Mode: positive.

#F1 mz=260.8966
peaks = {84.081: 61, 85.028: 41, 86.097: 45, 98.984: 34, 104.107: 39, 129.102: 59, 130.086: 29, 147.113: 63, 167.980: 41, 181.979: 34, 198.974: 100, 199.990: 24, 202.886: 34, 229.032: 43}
No formula scored well. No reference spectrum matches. RT 15 s.

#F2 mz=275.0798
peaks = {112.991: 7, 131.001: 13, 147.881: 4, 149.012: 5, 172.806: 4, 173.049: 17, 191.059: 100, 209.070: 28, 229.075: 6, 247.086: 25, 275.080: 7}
Reads as metal adduct ion. RT 201 s.

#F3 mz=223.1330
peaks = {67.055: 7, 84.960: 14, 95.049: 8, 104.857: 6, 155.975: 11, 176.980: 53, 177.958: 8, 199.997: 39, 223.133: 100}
Ion formula probably C13H19O3+. This scan alone may not settle the call. Much of the strong signal is not assigned to this ion. RT 241 s.

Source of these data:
Source: Mus musculus
Instrument: Q Exactive
Study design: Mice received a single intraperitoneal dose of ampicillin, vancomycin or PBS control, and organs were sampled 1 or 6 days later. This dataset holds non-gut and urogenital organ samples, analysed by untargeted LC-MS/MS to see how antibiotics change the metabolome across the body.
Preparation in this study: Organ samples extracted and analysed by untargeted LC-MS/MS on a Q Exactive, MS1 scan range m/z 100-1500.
Sex: female
Material: trachea
Title: ABX 3D Mouse Plates 22-28
Accession: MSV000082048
